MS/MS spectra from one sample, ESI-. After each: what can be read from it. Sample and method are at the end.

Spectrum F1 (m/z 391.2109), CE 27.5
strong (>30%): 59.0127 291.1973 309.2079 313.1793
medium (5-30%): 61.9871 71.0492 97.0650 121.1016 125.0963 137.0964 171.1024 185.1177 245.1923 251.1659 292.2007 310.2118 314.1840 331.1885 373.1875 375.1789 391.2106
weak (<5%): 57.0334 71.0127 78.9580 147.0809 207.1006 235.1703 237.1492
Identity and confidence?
Likely metal adduct ion. (p = 0.51).

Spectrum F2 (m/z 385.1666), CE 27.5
strong (>30%): 59.0127 186.0684 [C12H10O2-•] 201.0919 [C13H13O2- (loss of C9H12O4)] 385.1670 [precursor]
medium (5-30%): 134.0370 137.0238 [C7H5O3-] 145.0654 [C10H9O-] 149.0599 150.0319 159.0447 [C10H7O2-] 160.0526 [C10H8O2-•] 161.0603 [C10H9O2-] 162.0314 163.0397 [C9H7O3-] 175.0760 [C11H11O2-] 176.0480 177.0554 [C10H9O3-] 185.0606 [C12H9O2-] 187.0728 191.0712 [C11H11O3- (loss of C11H14O3)] 201.0559 [C12H9O3- (loss of C10H16O3)] 202.0634 [C12H10O3-•] 203.0712 [C12H11O3- (loss of C10H14O3)] 217.0870 [C13H13O3- (loss of C9H12O3)] 307.1348 [C20H19O3- (loss of C2H6O3)] 325.1455 [C20H21O4- (loss of C2H4O2)] 367.1552 [C22H23O5- (loss of H2O)]
weak (<5%): 93.0335
Which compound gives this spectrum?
Ion formula probably C22H25O6-. (p = 0.86).
Candidates for C22H26O6 [M-H]-, with the chance of each: Tofogliflozin, CCc1ccc(Cc2ccc3c(c2)C2(OC3)OC(CO)C(O)C(O)C2O)cc1 0.26; something else 0.74

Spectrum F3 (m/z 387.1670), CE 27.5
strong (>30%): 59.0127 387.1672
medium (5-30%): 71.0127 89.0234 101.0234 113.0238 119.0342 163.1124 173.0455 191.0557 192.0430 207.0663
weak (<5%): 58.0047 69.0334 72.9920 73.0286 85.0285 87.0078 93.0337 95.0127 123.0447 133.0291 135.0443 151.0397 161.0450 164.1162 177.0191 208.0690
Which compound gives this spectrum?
Candidate ion formulas, none certain: C19H23N4O5- (89% of fragment height).

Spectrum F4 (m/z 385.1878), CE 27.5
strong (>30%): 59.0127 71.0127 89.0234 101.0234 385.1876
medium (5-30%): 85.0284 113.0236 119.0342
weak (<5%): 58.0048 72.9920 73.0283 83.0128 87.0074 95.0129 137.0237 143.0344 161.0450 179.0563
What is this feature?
Candidate ion formulas, none certain: C20H25N4O4- (92% of fragment height).

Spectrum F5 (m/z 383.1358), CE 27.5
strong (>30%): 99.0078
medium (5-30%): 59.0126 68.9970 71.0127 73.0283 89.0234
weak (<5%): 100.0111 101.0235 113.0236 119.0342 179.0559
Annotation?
Candidate ion formulas, none certain: C19H19N4O5- (80% of fragment height).

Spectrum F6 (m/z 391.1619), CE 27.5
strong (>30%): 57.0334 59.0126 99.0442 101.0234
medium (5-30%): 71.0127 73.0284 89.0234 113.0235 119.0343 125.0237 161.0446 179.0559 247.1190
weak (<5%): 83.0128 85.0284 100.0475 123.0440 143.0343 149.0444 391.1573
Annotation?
Candidate ion formulas, none certain: C18H23N4O6- (98% of fragment height).

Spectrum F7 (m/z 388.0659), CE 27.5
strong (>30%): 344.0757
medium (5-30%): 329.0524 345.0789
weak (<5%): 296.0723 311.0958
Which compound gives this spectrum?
Candidate ion formulas, none certain: C16H20Cl2N3O2S- (79% of fragment height); C22H14NO4S- (80% of fragment height). Top candidate: [M-H]- of C16H21Cl2N3O2S. Precursor loses CO2 to 344.0757.

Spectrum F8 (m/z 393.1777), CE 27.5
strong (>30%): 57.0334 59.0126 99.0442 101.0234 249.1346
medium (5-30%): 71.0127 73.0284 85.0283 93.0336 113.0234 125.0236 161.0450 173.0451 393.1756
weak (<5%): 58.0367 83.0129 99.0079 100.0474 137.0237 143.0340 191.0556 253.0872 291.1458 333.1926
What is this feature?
Candidate ion formulas, none certain: C18H25N4O6- (94% of fragment height).

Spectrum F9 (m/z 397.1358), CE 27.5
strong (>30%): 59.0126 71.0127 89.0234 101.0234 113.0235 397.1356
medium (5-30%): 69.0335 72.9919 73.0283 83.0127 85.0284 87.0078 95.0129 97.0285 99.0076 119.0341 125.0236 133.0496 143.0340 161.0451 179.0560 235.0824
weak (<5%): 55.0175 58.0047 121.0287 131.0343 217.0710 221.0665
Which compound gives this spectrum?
Candidate ion formulas, none certain: C16H21N4O8- (97% of fragment height). Precursor loses C6H10O5 to 235.0824.

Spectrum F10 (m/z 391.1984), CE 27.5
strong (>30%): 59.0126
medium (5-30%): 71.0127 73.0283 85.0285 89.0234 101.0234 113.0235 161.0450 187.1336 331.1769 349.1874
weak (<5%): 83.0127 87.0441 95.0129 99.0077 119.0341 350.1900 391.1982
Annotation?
Candidate ion formulas, none certain: C19H27N4O5- (82% of fragment height). Precursor loses C2H2O to 349.1874, C2H4O2 to 331.1769.

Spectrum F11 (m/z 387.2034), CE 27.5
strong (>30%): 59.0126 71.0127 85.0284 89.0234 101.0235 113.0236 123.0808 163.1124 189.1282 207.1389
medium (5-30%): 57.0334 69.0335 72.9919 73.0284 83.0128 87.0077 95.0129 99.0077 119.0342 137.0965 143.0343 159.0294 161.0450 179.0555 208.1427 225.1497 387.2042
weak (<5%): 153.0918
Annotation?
Candidate ion formulas, none certain: C20H27N4O4- (98% of fragment height).

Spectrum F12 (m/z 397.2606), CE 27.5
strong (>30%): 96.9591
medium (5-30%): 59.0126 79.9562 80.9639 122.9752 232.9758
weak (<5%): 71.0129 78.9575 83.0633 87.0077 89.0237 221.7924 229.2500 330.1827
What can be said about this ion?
Ion formula probably C22H37O6-.

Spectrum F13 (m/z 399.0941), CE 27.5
strong (>30%): 173.0452 [C7H9O5-]
medium (5-30%): 57.0335 59.0126 69.0336 71.0128 85.0284 87.0077 89.0234 93.0336 101.0233 113.0236 121.0288 [C7H5O2-] 123.0447 [C7H7O2-] 137.0237 137.0963 149.0238 [C8H5O3-] 166.0265 174.0484 181.0503 [C9H9O4-] 191.0556 [C7H11O6-] 219.1020 225.0405 [C10H9O6- (loss of C7H10O5)] 251.1137
weak (<5%): 73.0283 97.0286 111.0444 155.0344 [C7H7O4-] 366.0956
What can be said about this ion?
The ion is C17H19O11-. (p = 0.95).
Candidates for C16H18O9 [M+HCOO]-, with the chance of each: Cryptochlorogenic acid, O=C(C=Cc1ccc(O)c(O)c1)OC1C(O)CC(O)(C(=O)O)CC1O 0.22; something else 0.78

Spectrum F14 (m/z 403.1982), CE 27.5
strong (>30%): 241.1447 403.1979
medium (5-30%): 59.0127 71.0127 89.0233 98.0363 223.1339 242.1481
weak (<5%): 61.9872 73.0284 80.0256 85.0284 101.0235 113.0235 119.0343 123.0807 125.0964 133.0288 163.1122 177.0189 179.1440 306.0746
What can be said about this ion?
Candidate ion formulas, none certain: C20H27N4O5- (86% of fragment height). Precursor loses C6H10O5 to 241.1447. Small ions: 98.0363 C3H4N3O-.

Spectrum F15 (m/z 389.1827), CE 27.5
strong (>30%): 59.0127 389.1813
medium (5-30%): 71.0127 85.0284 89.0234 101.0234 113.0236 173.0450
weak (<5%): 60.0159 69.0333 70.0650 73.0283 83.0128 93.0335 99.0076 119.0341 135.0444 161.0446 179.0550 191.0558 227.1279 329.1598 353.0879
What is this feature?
Candidate ion formulas, none certain: C19H25N4O5- (90% of fragment height). Top candidate: [M-H]- of C19H26N4O5.

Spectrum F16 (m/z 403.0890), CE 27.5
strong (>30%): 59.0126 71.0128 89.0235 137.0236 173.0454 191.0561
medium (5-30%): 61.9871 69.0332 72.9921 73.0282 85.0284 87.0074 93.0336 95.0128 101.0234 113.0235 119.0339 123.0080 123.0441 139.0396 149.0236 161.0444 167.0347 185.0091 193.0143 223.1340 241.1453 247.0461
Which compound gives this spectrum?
Likely formula C16H20O12 ([M-H]-, ion C16H19O12-).

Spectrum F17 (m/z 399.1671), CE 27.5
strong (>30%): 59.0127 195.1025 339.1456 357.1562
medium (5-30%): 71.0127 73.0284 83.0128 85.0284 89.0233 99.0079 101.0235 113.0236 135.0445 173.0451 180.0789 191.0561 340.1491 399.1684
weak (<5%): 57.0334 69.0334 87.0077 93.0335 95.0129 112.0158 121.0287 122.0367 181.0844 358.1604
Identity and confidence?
Precursor loses C2H2O to 357.1562, C2H4O2 to 339.1456.

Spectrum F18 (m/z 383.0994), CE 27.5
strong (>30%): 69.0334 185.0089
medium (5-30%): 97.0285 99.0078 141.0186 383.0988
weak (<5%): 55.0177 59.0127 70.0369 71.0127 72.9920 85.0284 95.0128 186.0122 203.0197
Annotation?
Candidate ion formulas, none certain: C18H15N4O6- (87% of fragment height).

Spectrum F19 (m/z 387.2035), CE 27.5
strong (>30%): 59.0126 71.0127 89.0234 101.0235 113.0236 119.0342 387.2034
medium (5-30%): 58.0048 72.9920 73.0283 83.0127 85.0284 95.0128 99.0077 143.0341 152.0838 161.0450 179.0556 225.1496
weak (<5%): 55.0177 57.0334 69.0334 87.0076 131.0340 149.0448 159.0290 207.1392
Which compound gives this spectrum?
Candidate ion formulas, none certain: C20H27N4O4- (93% of fragment height). Top candidate: [M-H]- of C20H28N4O4. Assuming C20H27N4O4-: fragment formulas: 225.1496 C13H21O3-, 152.0838 C7H10N3O-.

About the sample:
Organism listed for the study: Musa balbisiana
Acquired on: Q Exactive
Data set: Reference metabolome of Musa balbisiana, several tissues, redundant spectra removed
